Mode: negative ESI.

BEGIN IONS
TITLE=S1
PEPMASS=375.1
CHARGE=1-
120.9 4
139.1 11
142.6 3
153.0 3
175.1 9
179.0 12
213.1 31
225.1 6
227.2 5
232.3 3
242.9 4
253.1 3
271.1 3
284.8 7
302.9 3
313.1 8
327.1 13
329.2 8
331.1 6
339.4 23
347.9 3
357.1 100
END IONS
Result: Best ion formula, uncertain: C16H23O10-. Another ion of the same compound would help confirm this. Elutes at 1553 s. Collision energy 35.

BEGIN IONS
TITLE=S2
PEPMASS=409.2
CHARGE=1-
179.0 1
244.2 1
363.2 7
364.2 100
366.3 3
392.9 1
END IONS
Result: Best ion formula, uncertain: C17H29O11-. This scan alone may not settle the call. Elutes at 1556 s. Collision energy 35.

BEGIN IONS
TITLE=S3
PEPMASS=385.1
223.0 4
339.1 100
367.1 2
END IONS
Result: Best ion formula, uncertain: C14H25O12-. This scan alone may not settle the call. Elutes at 1561 s. Collision energy 35.

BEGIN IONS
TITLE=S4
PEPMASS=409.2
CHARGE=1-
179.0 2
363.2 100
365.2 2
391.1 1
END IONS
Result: The ion is C17H29O11-. This scan alone may not settle the call. Elutes at 1564 s. Collision energy 35.

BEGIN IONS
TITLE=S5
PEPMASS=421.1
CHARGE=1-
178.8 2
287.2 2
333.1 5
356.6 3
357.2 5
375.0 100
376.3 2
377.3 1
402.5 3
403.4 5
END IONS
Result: The ion is C17H25O12-. This scan alone may not settle the call. Elutes at 1569 s. Collision energy 35.

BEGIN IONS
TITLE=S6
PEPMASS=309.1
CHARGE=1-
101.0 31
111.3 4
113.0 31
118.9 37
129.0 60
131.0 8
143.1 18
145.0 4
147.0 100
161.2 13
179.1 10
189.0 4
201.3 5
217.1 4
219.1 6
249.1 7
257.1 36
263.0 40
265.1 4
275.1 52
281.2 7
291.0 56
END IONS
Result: Best ion formula, uncertain: C12H21O9-. This scan alone may not settle the call. Elutes at 1569 s. Collision energy 35.

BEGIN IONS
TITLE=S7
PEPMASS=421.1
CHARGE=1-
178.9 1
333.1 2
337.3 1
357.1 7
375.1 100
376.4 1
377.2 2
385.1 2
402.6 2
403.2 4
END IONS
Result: The ion is C17H25O12-. This scan alone may not settle the call. Elutes at 1571 s. Collision energy 35.

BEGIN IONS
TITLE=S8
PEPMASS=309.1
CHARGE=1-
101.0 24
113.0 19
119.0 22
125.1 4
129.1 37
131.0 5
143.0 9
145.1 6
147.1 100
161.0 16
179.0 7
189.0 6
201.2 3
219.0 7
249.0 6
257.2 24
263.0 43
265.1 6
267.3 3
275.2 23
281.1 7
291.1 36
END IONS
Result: Best ion formula, uncertain: C12H21O9-. This scan alone may not settle the call. Elutes at 1571 s. Collision energy 35.

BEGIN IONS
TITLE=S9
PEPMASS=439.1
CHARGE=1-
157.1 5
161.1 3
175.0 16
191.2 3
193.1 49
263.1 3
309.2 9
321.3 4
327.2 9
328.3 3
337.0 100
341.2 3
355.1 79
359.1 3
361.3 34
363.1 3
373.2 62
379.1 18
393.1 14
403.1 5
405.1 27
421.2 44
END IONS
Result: Best ion formula, uncertain: C17H27O13-. This scan alone may not settle the call. Elutes at 1572 s. Collision energy 35.

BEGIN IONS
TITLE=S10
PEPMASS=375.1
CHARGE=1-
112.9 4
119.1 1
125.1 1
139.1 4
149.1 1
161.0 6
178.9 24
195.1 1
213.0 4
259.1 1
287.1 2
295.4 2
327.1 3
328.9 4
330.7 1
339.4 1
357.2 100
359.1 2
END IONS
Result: The ion is C16H23O10-. Another ion of the same compound would help confirm this. Elutes at 1574 s. Collision energy 35.

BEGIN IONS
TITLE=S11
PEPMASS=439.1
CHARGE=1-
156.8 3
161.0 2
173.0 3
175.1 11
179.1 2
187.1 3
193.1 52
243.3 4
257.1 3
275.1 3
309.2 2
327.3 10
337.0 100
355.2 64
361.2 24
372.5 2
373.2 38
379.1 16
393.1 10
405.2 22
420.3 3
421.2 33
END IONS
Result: Best ion formula, uncertain: C17H27O13-. This scan alone may not settle the call. Elutes at 1575 s. Collision energy 35.

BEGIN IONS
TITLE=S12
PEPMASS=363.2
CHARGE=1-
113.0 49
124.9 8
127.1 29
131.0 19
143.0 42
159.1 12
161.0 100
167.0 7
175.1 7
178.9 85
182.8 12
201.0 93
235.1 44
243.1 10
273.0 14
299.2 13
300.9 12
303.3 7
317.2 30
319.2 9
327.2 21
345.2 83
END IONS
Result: Best ion formula, uncertain: C16H27O9-. Another ion of the same compound would help confirm this. Elutes at 1578 s. Collision energy 35.

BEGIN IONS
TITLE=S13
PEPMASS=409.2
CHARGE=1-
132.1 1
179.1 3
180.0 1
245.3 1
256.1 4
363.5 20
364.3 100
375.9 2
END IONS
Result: Best ion formula, uncertain: C17H29O11-. This scan alone may not settle the call. Elutes at 1581 s. Collision energy 35.

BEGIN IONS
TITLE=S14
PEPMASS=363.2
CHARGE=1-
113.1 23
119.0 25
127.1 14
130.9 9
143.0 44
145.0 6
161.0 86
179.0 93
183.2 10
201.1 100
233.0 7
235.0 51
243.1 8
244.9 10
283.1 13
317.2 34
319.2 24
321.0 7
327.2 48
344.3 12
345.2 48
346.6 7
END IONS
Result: Best ion formula, uncertain: C16H27O9-. Another ion of the same compound would help confirm this. Elutes at 1584 s. Collision energy 35.

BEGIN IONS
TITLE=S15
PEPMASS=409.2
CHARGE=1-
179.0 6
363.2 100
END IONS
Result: Best ion formula, uncertain: C17H29O11-. This scan alone may not settle the call. Elutes at 1591 s. Collision energy 35.

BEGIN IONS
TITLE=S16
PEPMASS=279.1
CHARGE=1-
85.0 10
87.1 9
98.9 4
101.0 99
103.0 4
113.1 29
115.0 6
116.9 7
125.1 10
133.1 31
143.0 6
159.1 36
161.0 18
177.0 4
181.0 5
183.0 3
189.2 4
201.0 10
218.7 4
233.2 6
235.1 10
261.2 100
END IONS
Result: Best ion formula, uncertain: C11H19O6S-. The call may need more than this one scan. Elutes at 1591 s. Collision energy 35.

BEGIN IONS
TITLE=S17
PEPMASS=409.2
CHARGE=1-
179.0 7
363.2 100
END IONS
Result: Best ion formula, uncertain: C17H29O11-. This scan alone may not settle the call. Elutes at 1593 s. Collision energy 35.

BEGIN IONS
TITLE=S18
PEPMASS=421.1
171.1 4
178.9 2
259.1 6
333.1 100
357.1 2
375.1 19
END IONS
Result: Best ion formula, uncertain: C17H25O12-. Another ion of the same compound would help confirm this. Elutes at 1599 s. Collision energy 35.

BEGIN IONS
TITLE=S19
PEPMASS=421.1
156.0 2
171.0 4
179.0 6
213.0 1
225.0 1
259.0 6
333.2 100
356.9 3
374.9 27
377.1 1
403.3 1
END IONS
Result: Best ion formula, uncertain: C17H25O12-. Another ion of the same compound would help confirm this. Elutes at 1602 s. Collision energy 35.

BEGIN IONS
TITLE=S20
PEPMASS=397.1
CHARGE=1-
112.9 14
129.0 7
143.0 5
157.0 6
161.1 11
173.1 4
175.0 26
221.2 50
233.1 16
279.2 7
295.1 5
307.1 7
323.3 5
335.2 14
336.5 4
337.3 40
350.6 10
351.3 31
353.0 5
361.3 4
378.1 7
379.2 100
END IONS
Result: Best ion formula, uncertain: C15H25O12-. The call may need more than this one scan. Elutes at 1605 s. Collision energy 35.

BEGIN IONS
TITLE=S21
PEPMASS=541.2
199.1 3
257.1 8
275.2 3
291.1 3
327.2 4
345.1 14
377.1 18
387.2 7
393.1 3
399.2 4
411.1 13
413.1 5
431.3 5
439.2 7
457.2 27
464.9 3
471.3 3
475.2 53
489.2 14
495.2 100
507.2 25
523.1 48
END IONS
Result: Best ion formula, uncertain: C22H37O15-. This scan alone may not settle the call. Elutes at 1607 s. Collision energy 35.

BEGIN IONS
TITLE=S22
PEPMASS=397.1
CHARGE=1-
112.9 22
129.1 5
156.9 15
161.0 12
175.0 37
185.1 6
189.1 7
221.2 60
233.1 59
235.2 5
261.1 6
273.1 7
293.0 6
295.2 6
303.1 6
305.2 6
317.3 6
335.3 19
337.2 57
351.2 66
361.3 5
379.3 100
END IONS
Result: Best ion formula, uncertain: C15H25O12-. The call may need more than this one scan. Elutes at 1607 s. Collision energy 35.

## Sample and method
Listed for the study as a whole: Petroselinum crispum, blank sample
Acquired on: LTQ-FT (Thermo Fisher Scientific)
Sample: treatment: greenhouse grown, 15N labeled; tissue: shoot; organism: Petroselinum crispum
Study: LC-MS analysis of parsley
